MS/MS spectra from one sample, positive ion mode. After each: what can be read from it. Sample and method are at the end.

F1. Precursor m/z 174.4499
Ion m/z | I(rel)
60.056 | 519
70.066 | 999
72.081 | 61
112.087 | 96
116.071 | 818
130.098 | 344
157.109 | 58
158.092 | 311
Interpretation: No confident match or formula. The spectrum may be mixed. It comes off at 995 s. Collision energy 35.

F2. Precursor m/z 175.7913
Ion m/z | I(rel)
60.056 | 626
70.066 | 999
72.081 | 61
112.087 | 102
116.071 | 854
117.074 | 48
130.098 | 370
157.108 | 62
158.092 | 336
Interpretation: Unknown. The spectrum may be mixed. It comes off at 996 s. Collision energy 35.

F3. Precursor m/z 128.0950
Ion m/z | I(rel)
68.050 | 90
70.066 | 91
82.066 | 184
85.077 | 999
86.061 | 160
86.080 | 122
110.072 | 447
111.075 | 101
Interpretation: Small ions: 86.061 C4H8NO+, 85.077 C4H9N2+, 82.066 C5H8N+, 70.066 C4H8N+, 68.050 C4H6N+. The spectrum may be mixed. It comes off at 996 s. Collision energy 35.

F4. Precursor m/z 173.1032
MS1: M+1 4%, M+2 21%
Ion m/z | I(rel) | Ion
70.066 | 999 | C4H8N+
112.087 | 80 | C5H10N3+ loss of CH3NO2
114.055 | 140 | C5H8NO2+ loss of CH5N3
Interpretation: Ion C6H13N4O2+, likely [M+H]+ of C6H12N4O2; structure open. It comes off at 997 s. Collision energy 35.

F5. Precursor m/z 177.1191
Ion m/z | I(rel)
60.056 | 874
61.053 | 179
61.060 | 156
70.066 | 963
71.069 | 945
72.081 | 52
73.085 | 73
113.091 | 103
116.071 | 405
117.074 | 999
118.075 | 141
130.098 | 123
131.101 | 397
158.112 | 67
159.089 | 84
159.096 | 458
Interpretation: Small ions: 72.081 C4H10N+, 70.066 C4H8N+. Commonly read as 70.066 (proline immonium), though other structures fit. The spectrum may be mixed. It comes off at 998 s. Collision energy 35.

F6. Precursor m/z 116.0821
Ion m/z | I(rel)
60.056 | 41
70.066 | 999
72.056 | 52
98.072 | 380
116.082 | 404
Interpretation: Ion C4H10N3O+, likely [M+H]+ of C4H9N3O; structure open. The spectrum may be mixed. It comes off at 998 s. Collision energy 35.

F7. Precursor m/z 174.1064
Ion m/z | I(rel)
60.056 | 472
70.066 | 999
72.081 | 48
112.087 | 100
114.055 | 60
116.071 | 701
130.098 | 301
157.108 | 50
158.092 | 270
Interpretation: Ion C6H13N4O2+, likely [M+H]+ of C6H12N4O2; structure open. The selected precursor is its M+1 isotope peak. The spectrum may be mixed. It comes off at 998 s. Collision energy 35.

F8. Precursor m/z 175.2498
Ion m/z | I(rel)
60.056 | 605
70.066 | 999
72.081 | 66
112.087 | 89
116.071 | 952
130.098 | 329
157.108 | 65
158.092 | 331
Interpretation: No confident match or formula. The spectrum may be mixed. It comes off at 998 s. Collision energy 35.

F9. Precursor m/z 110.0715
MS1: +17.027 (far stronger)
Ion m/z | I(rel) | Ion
52.994 | 69 | 
62.908 | 56 | 
64.089 | 56 | 
68.050 | 580 | C4H6N+ loss of CH2N2
70.066 | 132 | C4H8N+ loss of CN2
83.061 | 96 | C4H7N2+ loss of HCN
110.072 | 999 | precursor
Interpretation: Tentative composition C5H8N3+. It comes off at 999 s. Collision energy 35.

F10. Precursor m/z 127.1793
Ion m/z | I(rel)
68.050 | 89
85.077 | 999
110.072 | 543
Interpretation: Unknown. The spectrum may be mixed. It comes off at 999 s. Collision energy 35.

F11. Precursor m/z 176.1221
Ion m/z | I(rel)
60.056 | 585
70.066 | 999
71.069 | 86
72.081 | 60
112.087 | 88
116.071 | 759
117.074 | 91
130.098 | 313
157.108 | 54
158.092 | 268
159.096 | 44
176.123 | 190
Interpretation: Tentatively Arginine, NC(N)=NCCCC(N)C(=O)O (C6H14N4O2, [M+H]+). Likely class: Carboxylic acids and derivatives. The selected precursor is its M+1 isotope peak. It comes off at 999 s. Collision energy 35.

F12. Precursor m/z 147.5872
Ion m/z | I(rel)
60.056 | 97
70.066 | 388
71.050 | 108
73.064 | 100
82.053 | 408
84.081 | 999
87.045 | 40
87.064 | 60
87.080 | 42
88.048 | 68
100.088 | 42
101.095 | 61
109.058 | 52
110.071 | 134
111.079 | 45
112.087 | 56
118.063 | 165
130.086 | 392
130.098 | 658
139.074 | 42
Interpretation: Unassigned. The spectrum may be mixed. It comes off at 1000 s. Collision energy 35.

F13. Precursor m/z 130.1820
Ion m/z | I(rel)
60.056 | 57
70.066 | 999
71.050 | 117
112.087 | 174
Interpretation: No annotation. The spectrum may be mixed. It comes off at 1000 s. Collision energy 35.

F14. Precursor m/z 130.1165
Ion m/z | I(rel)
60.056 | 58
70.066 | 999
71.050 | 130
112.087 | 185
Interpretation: Unassigned. The spectrum may be mixed. It comes off at 1002 s. Collision energy 35.

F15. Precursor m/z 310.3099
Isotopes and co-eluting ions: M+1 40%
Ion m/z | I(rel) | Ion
55.055 | 361 | C4H7+
66.977 | 255 | 
69.070 | 415 | C5H9+
83.086 | 884 | C6H11+
95.086 | 623 | C7H11+
97.101 | 484 | C7H13+
100.076 | 283 | C5H10NO+
113.081 | 316 | 
121.102 | 363 | C9H13+
135.117 | 358 | C10H15+
141.948 | 362 | 
163.148 | 470 | C12H19+
184.896 | 302 | 
239.004 | 310 | 
272.239 | 326 | 
275.273 | 951 | C20H35+ loss of H2O + NH3
293.283 | 376 | 
304.864 | 424 | 
304.881 | 358 | 
310.310 | 999 | precursor
Interpretation: Likely the lipid FA 20:1 amide (C20H39NO, [M+H]+). It comes off at 1007 s. Collision energy 35.

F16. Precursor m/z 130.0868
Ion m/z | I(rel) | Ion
60.056 | 61 | 
70.066 | 999 | C4H8N+ loss of C2H4O2
71.050 | 136 | C4H7O+ loss of C2H5NO
112.087 | 179 | 
Interpretation: Ion C6H12NO2+, likely [M+H]+ of C6H11NO2; structure open. The spectrum may be mixed. It comes off at 1012 s. Collision energy 35.

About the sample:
Sample origin: Bacteroides fragilis
Instrument: Thermo Q-Exactive HF
Run details: material: microbial cells; strain: ATCC 25285; treatment: 13C-labelled inulin tracer; method: HILIC-HRMS; time: 24 h
Study: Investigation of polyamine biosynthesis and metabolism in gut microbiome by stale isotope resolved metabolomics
